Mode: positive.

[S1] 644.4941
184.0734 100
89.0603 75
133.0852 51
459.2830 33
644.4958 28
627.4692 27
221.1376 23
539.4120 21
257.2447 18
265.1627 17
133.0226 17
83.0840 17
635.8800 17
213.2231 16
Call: Mass differences fit NH3 to 627.4692. Fragments with one fitting formula: 89.0603 C4H9O2+. Commonly read as 89.0603 (polyethylene glycol unit), though other structures fit. tR 278 s.

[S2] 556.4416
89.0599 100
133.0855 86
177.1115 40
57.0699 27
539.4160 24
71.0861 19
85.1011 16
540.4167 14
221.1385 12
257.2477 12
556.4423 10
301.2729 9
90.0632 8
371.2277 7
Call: Tentatively Octaethylene glycol monododecyl ether, CCCCCCCCCCCCOCCOCCOCCOCCOCCOCCOCCOCCO or a related isomer (C28H58O9, [M+NH4]+). Class: Organooxygen compounds. tR 279 s.
Ranked candidates for C28H58O9 [M+NH4]+: Octaethylene glycol monododecyl ether, CCCCCCCCCCCCOCCOCCOCCOCCOCCOCCOCCOCCO (0.56); not listed (0.44)
Peaks: 556.4423 C28H62NO9+ (precursor); 539.4160 C28H59O9+ loss of NH3; 371.2277 C16H35O9+; 301.2729 C18H37O3+; 257.2477 C16H33O2+; 221.1385 C10H21O5+; 177.1115 C8H17O4+; 133.0855 C6H13O3+; 89.0599 C4H9O2+; 85.1011 C6H13+; 71.0861 C5H11+; 57.0699 C4H9+

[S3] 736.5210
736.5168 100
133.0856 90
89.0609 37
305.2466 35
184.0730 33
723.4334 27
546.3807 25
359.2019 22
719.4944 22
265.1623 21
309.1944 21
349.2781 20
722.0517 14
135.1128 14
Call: Mass differences fit NH3 to 719.4944. Fragments with one fitting formula: 135.1128 C5H15N2O2+. tR 282 s.

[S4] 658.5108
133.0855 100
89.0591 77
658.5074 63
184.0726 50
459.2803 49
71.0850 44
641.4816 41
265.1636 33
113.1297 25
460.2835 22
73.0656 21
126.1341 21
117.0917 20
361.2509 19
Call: Mass differences fit NH3 to 641.4816. Fragments with one fitting formula: 117.0917 C6H13O2+, 89.0591 C4H9O2+, 73.0656 C4H9O+, 71.0850 C5H11+. Commonly read as 89.0591 (polyethylene glycol unit), though other structures fit. tR 291 s.

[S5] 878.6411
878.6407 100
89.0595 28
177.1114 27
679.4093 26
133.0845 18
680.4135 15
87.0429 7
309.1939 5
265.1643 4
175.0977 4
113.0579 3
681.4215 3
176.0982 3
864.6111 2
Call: Best ion formula, uncertain: C43H92NO16+. tR 293 s.
Ranked candidates for C43H88O16 [M+NH4]+: CCCCCCCCCCCCCOCCOCCOCCOCCOCCOCCOCCOCCOCCOCCOCCOCCOCCOCCOCCO (0.24); not listed (0.76)
Peaks: 878.6407 C43H92NO16+ (precursor); 679.4093 C30H63O16+; 309.1939 C17H27NO4+•; 265.1643 C12H25O6+; 177.1114 C8H17O4+; 89.0595 C4H9O2+

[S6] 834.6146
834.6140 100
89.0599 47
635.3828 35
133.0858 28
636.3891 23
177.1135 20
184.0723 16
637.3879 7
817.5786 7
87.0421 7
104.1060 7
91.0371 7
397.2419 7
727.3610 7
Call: Fragments with one fitting formula: 89.0599 C4H9O2+. Commonly read as 89.0599 (polyethylene glycol unit), though other structures fit. tR 294 s.

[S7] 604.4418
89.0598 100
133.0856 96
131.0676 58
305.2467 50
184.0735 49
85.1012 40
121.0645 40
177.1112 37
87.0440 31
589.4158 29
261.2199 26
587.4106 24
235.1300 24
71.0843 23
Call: Fragments with one fitting formula: 89.0598 C4H9O2+, 87.0440 C4H7O2+, 85.1012 C6H13+. Commonly read as 89.0598 (polyethylene glycol unit), though other structures fit. tR 295 s.

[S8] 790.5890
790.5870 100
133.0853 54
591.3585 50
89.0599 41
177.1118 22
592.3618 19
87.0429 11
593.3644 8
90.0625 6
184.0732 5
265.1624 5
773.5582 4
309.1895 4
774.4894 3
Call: Likely formula C39H80O14 ([M+NH4]+, ion C39H84NO14+). Class: Organooxygen compounds. This scan alone may not settle the call. tR 297 s.
Ranked candidates for C39H80O14 [M+NH4]+: CCCCCCCCCCCCCOCCOCCOCCOCCOCCOCCOCCOCCOCCOCCOCCOCCOCCO (0.22); CCCCCCCCCCCC(C)OCCOCCOCCOCCOCCOCCOCCOCCOCCOCCOCCOCCOCCO (in silico) (0.03); CC(C)CCCCCCCCCCOCCOCCOCCOCCOCCOCCOCCOCCOCCOCCOCCOCCOCCO (0.03); not listed (0.72)
Peaks: 790.5870 C39H84NO14+ (precursor); 773.5582 C39H81O14+ loss of NH3; 591.3585 C26H55O14+; 309.1895 C14H29O7+; 177.1118 C8H17O4+; 133.0853 C6H13O3+; 89.0599 C4H9O2+

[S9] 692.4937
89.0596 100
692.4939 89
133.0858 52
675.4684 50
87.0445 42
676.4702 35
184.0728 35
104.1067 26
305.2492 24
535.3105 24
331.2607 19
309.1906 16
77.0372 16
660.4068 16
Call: Mass differences fit NH3 to 675.4684. Fragments with one fitting formula: 104.1067 C5H14NO+, 89.0596 C4H9O2+, 87.0445 C4H7O2+. Commonly read as 104.1067 (choline), 89.0596 (polyethylene glycol unit), though other structures fit. tR 298 s.

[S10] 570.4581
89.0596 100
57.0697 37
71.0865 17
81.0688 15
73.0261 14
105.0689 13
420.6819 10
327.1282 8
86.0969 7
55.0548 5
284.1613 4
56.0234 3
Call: Likely formula C29H60O9 ([M+NH4]+, ion C29H64NO9+). tR 299 s.
Ranked candidates for C29H60O9 [M+NH4]+: CCCCCCCCCCCCCOCCOCCOCCOCCOCCOCCOCCOCCO (0.11); CCCCCCCOCCOCCOCCOCCOCCOCCOCCOCCOCCCCCC (0.06); not listed (0.83)
Peaks: 105.0689 C8H9+; 89.0596 C4H9O2+; 57.0697 C4H9+; 55.0548 C4H7+

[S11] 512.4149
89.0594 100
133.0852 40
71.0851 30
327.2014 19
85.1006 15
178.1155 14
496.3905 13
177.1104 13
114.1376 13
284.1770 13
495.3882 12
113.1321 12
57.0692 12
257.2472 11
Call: Likely formula C26H54O8 ([M+NH4]+, ion C26H58NO8+). Class: Organooxygen compounds. tR 306 s.
Ranked candidates for C26H54O8 [M+NH4]+: Dodecylheptaglycol, CCCCCCCCCCCCOCCOCCOCCOCCOCCOCCOCCO (0.38); not listed (0.62)
Peaks: 495.3882 C26H55O8+ loss of NH3; 327.2014 C14H31O8+; 257.2472 C16H33O2+; 133.0852 C6H13O3+; 113.1321 C8H17+; 89.0594 C4H9O2+; 85.1006 C6H13+; 71.0851 C5H11+; 57.0692 C4H9+

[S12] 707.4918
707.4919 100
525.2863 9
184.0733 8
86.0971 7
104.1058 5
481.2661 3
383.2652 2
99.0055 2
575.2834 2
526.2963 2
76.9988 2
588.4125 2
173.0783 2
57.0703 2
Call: Fragments with one fitting formula: 86.0971 C5H12N+, 57.0703 C4H9+. tR 307 s.

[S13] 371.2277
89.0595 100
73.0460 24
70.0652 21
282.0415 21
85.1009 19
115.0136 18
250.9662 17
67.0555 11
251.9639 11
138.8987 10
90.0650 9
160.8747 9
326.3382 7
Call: Fragments with one fitting formula: 89.0595 C4H9O2+, 85.1009 C6H13+, 70.0652 C4H8N+. Commonly read as 89.0595 (polyethylene glycol unit), 70.0652 (proline immonium), though other structures fit. tR 314 s.

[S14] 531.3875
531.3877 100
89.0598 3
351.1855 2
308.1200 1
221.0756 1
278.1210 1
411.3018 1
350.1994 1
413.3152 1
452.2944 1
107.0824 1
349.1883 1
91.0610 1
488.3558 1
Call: Best ion formula, uncertain: C27H56NaO8+. Another ion of the same compound would help confirm this. tR 322 s.

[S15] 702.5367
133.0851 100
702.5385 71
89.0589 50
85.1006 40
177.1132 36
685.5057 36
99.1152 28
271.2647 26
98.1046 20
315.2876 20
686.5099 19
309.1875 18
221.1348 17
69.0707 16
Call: Likely formula C35H72O12 ([M+NH4]+, ion C35H76NO12+). Class: Organooxygen compounds. tR 322 s.
Ranked candidates for C35H72O12 [M+NH4]+: CCCCCCCCCCCCCOCCOCCOCCOCCOCCOCCOCCOCCOCCOCCOCCO (0.45); CC(C)CCCCCCCCCCOCCOCCOCCOCCOCCOCCOCCOCCOCCOCCOCCO (0.04); CCCCCCCCOCCOCCOCCOCCOCCOCCOCCOCCOCCOCCOCCOCCCCC (0.03); CCCCCCCOCCOCCOCCOCCOCCOCCOCCOCCOCCOCCOCCOCCCCCC (0.03); not listed (0.45)
Peaks: 702.5385 C35H76NO12+ (precursor); 685.5057 C35H73O12+ loss of NH3; 315.2876 C19H39O3+; 133.0851 C6H13O3+; 89.0589 C4H9O2+; 85.1006 C6H13+; 69.0707 C5H9+

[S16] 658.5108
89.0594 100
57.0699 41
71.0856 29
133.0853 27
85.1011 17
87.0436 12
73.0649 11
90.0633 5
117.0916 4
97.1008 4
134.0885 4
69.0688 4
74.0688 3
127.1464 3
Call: Tentatively C13-Alcohol-10-ethoxylate, CCCCCCCCCCCCCOCCOCCOCCOCCOCCOCCOCCOCCOCCOCCO or a related isomer (C33H68O11, [M+NH4]+). Class: Organooxygen compounds. tR 325 s.
Ranked candidates for C33H68O11 [M+NH4]+: C13-Alcohol-10-ethoxylate, CCCCCCCCCCCCCOCCOCCOCCOCCOCCOCCOCCOCCOCCOCCO (0.38); CC(C)CCCCCCCCCCOCCOCCOCCOCCOCCOCCOCCOCCOCCOCCO (0.04); not listed (0.58)
Peaks: 133.0853 C6H13O3+; 117.0916 C6H13O2+; 97.1008 C7H13+; 89.0594 C4H9O2+; 87.0436 C4H7O2+; 85.1011 C6H13+; 73.0649 C4H9O+; 71.0856 C5H11+; 57.0699 C4H9+

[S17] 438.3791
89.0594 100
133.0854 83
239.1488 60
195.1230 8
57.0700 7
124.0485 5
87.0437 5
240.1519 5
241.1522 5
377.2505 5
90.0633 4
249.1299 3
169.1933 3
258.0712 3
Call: Likely formula C23H48O6 ([M+NH4]+, ion C23H52NO6+). Class: Organooxygen compounds. tR 326 s.
Ranked candidates for C23H48O6 [M+NH4]+: 2-[2-[2-[2-(2-tridecoxyethoxy)ethoxy]ethoxy]ethoxy]ethanol, CCCCCCCCCCCCCOCCOCCOCCOCCOCCO (0.13); CCCCCCCCCCCC(C)OCCOCCOCCOCCOCCO (in silico) (0.08); CCCCCCCC(CCCCC)OCCOCCOCCOCCOCCO (0.03); not listed (0.76)
Peaks: 239.1488 C10H23O6+; 195.1230 C8H19O5+; 87.0437 C4H7O2+; 57.0700 C4H9+

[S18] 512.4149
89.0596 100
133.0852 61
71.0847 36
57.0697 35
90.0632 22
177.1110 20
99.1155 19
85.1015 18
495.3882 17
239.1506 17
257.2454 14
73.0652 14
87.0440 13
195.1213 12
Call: Tentatively Dodecylheptaglycol, CCCCCCCCCCCCOCCOCCOCCOCCOCCOCCOCCO or a related isomer (C26H54O8, [M+NH4]+). Class: Organooxygen compounds. tR 327 s.
Ranked candidates for C26H54O8 [M+NH4]+: Dodecylheptaglycol, CCCCCCCCCCCCOCCOCCOCCOCCOCCOCCOCCO (0.51); not listed (0.49)
Peaks: 495.3882 C26H55O8+ loss of NH3; 239.1506 C13H21NO3+•; 133.0852 C6H13O3+; 89.0596 C4H9O2+; 87.0440 C4H7O2+; 85.1015 C6H13+; 73.0652 C4H9O+; 71.0847 C5H11+; 57.0697 C4H9+

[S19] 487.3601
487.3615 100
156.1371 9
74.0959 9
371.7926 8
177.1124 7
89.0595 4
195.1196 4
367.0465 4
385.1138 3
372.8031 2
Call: Composition C25H52NaO7+; not identified further. Another ion of the same compound would help confirm this. tR 327 s.

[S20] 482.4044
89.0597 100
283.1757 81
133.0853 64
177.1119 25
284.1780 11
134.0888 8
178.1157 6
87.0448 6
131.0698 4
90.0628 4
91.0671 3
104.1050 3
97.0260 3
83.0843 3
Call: Likely formula C25H52O7 ([M+NH4]+, ion C25H56NO7+). Class: Organooxygen compounds. tR 328 s.
Ranked candidates for C25H52O7 [M+NH4]+: CCCCCCCCCCCCCOCCOCCOCCOCCOCCOCCO (0.27); CCCCCCCCCCCC(C)OCCOCCOCCOCCOCCOCCO (in silico) (0.08); not listed (0.65)
Peaks: 283.1757 C12H27O7+; 131.0698 C6H11O3+; 87.0448 C4H7O2+

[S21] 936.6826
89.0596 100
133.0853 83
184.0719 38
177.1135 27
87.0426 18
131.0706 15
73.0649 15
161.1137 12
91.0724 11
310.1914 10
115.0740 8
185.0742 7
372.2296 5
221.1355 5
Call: Fragments with one fitting formula: 131.0706 C6H11O3+, 89.0596 C4H9O2+, 73.0649 C4H9O+. Commonly read as 89.0596 (polyethylene glycol unit), though other structures fit. tR 339 s.

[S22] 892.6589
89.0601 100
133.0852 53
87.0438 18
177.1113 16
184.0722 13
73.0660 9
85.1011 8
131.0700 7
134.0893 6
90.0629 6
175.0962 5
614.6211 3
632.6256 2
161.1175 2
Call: Tentatively CCCCCCCCCCCCCCOCCOCCOCCOCCOCCOCCOCCOCCOCCOCCOCCOCCOCCOCCOCCO or a related isomer (C44H90O16, [M+NH4]+). tR 340 s.
Ranked candidates for C44H90O16 [M+NH4]+: CCCCCCCCCCCCCCOCCOCCOCCOCCOCCOCCOCCOCCOCCOCCOCCOCCOCCOCCOCCO (0.33); not listed (0.67)
Peaks: 184.0722 C9H12O4+•; 177.1113 C8H17O4+; 175.0962 C8H15O4+; 133.0852 C6H13O3+; 131.0700 C6H11O3+; 89.0601 C4H9O2+; 87.0438 C4H7O2+; 85.1011 C6H13+

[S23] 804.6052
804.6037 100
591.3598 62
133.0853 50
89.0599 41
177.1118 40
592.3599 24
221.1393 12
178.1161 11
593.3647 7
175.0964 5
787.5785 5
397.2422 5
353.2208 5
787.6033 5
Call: Best ion formula, uncertain: C40H86NO14+. tR 344 s.
Ranked candidates for C40H82O14 [M+NH4]+: CCCCCCCCCCCCCCOCCOCCOCCOCCOCCOCCOCCOCCOCCOCCOCCOCCOCCO (0.42); not listed (0.58)
Peaks: 804.6037 C40H86NO14+ (precursor); 787.5785 C40H83O14+ loss of NH3; 591.3598 C26H55O14+; 397.2422 C18H37O9+; 221.1393 C10H21O5+; 177.1118 C8H17O4+; 175.0964 C8H15O4+; 133.0853 C6H13O3+; 89.0599 C4H9O2+

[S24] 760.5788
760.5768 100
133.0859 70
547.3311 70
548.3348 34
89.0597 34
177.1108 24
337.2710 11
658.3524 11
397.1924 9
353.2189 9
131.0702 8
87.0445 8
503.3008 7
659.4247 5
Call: Likely formula C38H78O13 ([M+NH4]+, ion C38H82NO13+). Class: Organooxygen compounds. This scan alone may not settle the call. tR 346 s.
Ranked candidates for C38H78O13 [M+NH4]+: CCCCCCCCCCCCCCOCCOCCOCCOCCOCCOCCOCCOCCOCCOCCOCCOCCO (0.26); not listed (0.74)
Peaks: 760.5768 C38H82NO13+ (precursor); 547.3311 C24H51O13+; 353.2189 C19H31NO5+•; 133.0859 C6H13O3+; 131.0702 C6H11O3+; 89.0597 C4H9O2+; 87.0445 C4H7O2+

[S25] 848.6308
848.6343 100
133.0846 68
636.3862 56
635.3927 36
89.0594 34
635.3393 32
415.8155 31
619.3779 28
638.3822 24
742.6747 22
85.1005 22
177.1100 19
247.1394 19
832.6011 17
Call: Best ion formula, uncertain: C42H90NO15+. This scan alone may not settle the call. tR 348 s.

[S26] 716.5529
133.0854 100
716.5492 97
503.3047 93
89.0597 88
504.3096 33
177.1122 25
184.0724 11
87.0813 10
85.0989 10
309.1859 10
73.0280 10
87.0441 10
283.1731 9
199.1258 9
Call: Likely formula C36H74O12 ([M+NH4]+, ion C36H78NO12+). Class: Organooxygen compounds. tR 350 s.
Ranked candidates for C36H74O12 [M+NH4]+: CCCCCCCCCCCCCCOCCOCCOCCOCCOCCOCCOCCOCCOCCOCCOCCO (0.46); not listed (0.54)
Peaks: 716.5492 C36H78NO12+ (precursor); 503.3047 C22H47O12+; 309.1859 C21H25O2+; 184.0724 C9H12O4+•; 177.1122 C8H17O4+; 133.0854 C6H13O3+; 89.0597 C4H9O2+; 87.0813 C5H11O+; 87.0441 C4H7O2+; 73.0280 C3H5O2+

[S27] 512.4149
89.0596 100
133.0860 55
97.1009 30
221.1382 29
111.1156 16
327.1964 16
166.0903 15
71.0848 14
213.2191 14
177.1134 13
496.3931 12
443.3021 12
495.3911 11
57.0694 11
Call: Likely formula C26H54O8 ([M+NH4]+, ion C26H58NO8+). Class: Organooxygen compounds. tR 350 s.
Ranked candidates for C26H54O8 [M+NH4]+: Dodecylheptaglycol, CCCCCCCCCCCCOCCOCCOCCOCCOCCOCCOCCO (0.38); CCCCCCOCCOCCOCCOCCOCCOCCOCCOCCCCCC (0.04); not listed (0.58)
Peaks: 495.3911 C26H55O8+ loss of NH3; 221.1382 C10H21O5+; 133.0860 C6H13O3+; 97.1009 C7H13+; 89.0596 C4H9O2+; 71.0848 C5H11+; 57.0694 C4H9+

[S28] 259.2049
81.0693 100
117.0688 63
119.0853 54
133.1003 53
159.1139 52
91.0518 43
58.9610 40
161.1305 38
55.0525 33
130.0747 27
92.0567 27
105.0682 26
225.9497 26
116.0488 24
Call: Composition C18H27O+; not identified further. Some main peaks are unassigned, so the spectrum may be mixed. tR 351 s.

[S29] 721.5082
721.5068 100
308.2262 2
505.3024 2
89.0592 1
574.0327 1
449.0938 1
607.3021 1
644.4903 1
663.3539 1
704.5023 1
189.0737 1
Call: Best ion formula, uncertain: C36H74NaO12+. Another ion of the same compound would help confirm this. tR 355 s.

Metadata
Organism: Tunicata
Instrument: 6545 Q-TOF LC/MS
Preparation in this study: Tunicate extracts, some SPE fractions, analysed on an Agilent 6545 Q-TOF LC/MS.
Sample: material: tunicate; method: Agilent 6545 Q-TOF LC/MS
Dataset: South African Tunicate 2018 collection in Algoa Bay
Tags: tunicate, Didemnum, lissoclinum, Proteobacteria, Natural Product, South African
